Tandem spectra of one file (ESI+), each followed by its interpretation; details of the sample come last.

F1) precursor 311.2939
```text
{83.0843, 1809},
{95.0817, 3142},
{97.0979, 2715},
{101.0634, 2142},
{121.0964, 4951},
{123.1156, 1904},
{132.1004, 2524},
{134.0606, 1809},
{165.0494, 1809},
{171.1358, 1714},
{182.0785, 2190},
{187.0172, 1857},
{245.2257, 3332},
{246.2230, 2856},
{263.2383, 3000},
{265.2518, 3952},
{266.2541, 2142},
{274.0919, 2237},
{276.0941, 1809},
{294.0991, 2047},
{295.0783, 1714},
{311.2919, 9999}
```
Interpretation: Best ion formula, uncertain: C20H39O2+. Some main peaks are unassigned, so the spectrum may be mixed. RT = 25 s

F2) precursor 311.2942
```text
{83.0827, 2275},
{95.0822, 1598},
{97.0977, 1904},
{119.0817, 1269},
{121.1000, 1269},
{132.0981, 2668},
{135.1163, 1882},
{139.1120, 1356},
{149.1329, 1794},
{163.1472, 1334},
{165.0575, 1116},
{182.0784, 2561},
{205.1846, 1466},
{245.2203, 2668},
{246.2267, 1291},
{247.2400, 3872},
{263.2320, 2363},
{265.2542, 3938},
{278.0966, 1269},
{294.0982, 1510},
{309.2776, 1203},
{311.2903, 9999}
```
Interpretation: Precursor loses C2H6O to 265.2542. RT = 26 s

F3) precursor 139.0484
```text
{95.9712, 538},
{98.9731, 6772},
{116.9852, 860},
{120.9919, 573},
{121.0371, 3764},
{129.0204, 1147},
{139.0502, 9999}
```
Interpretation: Best ion formula, uncertain: C6H7N2O2+. RT = 26 s

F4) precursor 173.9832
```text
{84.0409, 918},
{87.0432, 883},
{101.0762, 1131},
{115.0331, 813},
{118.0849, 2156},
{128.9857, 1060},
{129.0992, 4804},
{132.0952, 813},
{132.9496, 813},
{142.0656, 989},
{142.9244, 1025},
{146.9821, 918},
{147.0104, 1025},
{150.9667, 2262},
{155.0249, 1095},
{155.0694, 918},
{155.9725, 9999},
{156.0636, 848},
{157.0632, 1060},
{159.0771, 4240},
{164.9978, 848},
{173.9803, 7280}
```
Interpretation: Likely inorganic or metal-containing ion. A better scan would help confirm this. RT = 27 s

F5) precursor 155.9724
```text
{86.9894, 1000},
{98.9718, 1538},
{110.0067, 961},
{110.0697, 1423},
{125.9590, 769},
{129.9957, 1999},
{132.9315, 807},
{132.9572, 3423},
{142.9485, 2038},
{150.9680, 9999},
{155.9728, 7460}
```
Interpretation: Likely inorganic or metal-containing ion. A better scan would help confirm this. RT = 29 s

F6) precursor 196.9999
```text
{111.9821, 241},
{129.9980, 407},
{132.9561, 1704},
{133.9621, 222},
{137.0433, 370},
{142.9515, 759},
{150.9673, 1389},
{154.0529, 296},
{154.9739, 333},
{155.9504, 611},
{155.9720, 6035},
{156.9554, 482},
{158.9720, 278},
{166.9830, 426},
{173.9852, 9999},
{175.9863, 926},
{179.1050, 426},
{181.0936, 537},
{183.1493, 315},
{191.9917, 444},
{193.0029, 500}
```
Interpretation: Likely inorganic or metal-containing ion. RT = 29 s

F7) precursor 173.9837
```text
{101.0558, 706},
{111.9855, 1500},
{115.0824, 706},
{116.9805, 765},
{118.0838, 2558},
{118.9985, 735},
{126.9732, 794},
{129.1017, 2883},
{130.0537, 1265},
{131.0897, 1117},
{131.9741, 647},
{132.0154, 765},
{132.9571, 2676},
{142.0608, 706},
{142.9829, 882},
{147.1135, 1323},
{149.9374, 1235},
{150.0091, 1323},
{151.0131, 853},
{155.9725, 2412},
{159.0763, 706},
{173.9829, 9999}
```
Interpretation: Likely inorganic or metal-containing ion. A better scan would help confirm this. RT = 30 s

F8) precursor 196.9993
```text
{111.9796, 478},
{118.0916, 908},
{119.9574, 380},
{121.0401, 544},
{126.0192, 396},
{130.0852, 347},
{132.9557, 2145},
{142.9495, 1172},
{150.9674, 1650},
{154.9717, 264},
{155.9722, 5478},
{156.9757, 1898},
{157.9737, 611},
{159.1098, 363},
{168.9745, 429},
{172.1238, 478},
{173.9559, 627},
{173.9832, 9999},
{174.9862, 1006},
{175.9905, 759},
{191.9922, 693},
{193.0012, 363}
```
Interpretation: Likely inorganic or metal-containing ion. RT = 33 s

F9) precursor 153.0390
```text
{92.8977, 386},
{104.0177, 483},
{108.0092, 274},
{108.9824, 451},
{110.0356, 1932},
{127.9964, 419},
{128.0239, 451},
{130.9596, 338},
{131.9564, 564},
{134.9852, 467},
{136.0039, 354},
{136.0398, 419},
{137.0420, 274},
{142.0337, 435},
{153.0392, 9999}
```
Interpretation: The ion is C5H5N4O2+. A better scan would help confirm this. RT = 33 s

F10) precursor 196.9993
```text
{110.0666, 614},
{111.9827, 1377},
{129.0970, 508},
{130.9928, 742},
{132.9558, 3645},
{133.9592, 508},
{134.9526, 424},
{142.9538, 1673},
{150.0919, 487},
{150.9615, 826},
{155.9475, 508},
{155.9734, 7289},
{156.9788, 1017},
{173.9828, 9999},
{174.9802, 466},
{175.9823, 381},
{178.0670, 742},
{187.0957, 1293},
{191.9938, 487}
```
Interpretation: Likely inorganic or metal-containing ion. RT = 34 s

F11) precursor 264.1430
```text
{86.0936, 2744},
{87.0983, 525},
{121.0987, 573},
{128.1079, 549} C7H14NO+,
{131.0482, 501} C9H7O+,
{132.1002, 9999} C6H14NO2+,
{133.0986, 1146},
{137.1306, 811},
{142.9526, 787},
{161.1306, 477},
{165.1561, 549},
{176.0417, 668},
{182.1171, 549} C10H16NO2+ (CH6O4 lost),
{188.0159, 477},
{200.1289, 1241} C10H18NO3+ (CH2O2 + H2O lost),
{201.1313, 978},
{218.1376, 1527} C10H20NO4+ (CH2O2 lost),
{228.1282, 2434},
{230.0425, 763},
{231.1224, 501},
{246.1335, 6703} C11H20NO5+ (H2O lost),
{247.1358, 1479}
```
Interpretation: The ion is C11H22NO6+. A better scan would help confirm this. RT = 34 s

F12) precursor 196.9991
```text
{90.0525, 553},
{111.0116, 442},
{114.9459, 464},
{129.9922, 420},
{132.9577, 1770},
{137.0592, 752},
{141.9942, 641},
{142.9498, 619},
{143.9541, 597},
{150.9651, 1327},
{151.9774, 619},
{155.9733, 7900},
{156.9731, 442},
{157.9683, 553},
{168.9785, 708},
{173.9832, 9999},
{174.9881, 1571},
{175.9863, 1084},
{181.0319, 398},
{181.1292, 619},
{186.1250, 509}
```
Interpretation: Likely inorganic or metal-containing ion. RT = 35 s

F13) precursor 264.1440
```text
{84.9578, 821},
{86.0939, 3579},
{88.0326, 969},
{114.0920, 611} C6H12NO+,
{121.0630, 547} C8H9O+,
{131.0552, 1452},
{132.1012, 9999} C6H14NO2+,
{133.1055, 1432},
{142.0999, 800},
{165.1621, 547},
{182.0828, 821} C9H12NO3+ (C2H10O3 lost),
{182.1194, 1095},
{200.1272, 3410} C10H18NO3+ (CH2O2 + H2O lost),
{202.1277, 758},
{228.1184, 1769},
{230.0486, 695},
{234.9942, 842},
{240.0017, 1011},
{245.2330, 674},
{246.1309, 6337} C11H20NO5+ (H2O lost),
{247.1394, 716},
{264.1446, 3662} precursor
```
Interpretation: Best ion formula, uncertain: C11H22NO6+. A better scan would help confirm this. RT = 35 s

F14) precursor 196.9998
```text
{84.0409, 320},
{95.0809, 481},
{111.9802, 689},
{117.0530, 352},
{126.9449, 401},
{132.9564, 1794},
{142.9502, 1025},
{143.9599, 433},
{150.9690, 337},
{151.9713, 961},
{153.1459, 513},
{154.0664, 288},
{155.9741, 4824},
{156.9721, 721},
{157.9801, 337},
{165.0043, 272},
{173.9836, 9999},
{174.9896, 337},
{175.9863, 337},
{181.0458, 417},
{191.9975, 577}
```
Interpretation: Likely inorganic or metal-containing ion. RT = 36 s

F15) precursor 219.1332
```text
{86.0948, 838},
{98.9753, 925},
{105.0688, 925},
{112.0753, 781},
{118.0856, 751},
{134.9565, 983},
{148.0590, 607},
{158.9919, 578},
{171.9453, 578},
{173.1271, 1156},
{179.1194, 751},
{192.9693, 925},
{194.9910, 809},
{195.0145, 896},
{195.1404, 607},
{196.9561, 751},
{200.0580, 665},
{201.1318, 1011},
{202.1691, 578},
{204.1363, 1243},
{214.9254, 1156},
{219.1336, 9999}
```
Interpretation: The ion is C9H19N2O4+. A better scan would help confirm this. RT = 37 s

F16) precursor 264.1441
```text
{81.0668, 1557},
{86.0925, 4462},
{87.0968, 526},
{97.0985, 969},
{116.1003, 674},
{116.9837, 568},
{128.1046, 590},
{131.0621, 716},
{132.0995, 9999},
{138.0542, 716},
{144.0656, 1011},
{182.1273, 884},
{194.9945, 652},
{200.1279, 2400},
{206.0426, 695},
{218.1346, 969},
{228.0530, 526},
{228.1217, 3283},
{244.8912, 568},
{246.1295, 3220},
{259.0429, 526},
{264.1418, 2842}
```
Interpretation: Best ion formula, uncertain: C11H22NO6+. A better scan would help confirm this. RT = 37 s

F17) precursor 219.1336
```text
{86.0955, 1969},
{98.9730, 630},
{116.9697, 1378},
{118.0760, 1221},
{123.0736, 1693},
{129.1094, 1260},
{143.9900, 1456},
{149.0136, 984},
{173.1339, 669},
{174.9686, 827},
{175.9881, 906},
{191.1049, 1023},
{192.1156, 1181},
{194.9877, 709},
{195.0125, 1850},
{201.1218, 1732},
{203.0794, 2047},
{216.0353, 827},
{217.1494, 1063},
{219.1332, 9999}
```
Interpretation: The ion is C9H19N2O4+. A better scan would help confirm this. RT = 38 s

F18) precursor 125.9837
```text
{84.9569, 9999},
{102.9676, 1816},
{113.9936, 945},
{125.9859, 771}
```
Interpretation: Likely inorganic or metal-containing ion. A better scan would help confirm this. RT = 41 s

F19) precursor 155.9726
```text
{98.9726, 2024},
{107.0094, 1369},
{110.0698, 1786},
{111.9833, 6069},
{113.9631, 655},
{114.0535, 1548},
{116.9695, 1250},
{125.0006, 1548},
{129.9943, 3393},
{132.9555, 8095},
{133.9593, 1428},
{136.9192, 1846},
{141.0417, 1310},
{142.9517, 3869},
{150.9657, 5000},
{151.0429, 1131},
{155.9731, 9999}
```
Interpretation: Likely inorganic or metal-containing ion. RT = 41 s

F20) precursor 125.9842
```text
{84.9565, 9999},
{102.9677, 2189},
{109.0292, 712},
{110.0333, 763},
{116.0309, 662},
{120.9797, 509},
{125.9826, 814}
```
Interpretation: Probably not a sample metabolite as such: calcium adduct ion, CaC3H4NO2+. RT = 42 s

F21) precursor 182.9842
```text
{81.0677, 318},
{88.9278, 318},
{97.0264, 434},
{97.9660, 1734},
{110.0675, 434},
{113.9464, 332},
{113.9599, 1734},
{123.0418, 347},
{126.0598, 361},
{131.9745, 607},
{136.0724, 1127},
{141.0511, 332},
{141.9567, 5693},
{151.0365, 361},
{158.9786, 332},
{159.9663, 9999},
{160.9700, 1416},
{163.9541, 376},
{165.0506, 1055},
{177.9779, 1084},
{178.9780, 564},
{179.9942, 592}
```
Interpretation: Likely inorganic or metal-containing ion. RT = 42 s

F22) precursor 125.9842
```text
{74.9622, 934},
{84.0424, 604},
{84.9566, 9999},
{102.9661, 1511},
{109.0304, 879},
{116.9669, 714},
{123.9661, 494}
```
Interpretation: Probably not a sample metabolite as such: calcium adduct ion, CaC3H4NO2+. RT = 43 s

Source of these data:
Species: Mus musculus
Acquired on: maXis
Preparation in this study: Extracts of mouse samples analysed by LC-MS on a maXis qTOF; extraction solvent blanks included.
Run details: genotype: Iga knockout; model: MUP-uPA
Study: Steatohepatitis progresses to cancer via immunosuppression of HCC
Keywords: HCC, NAFLD, NASH
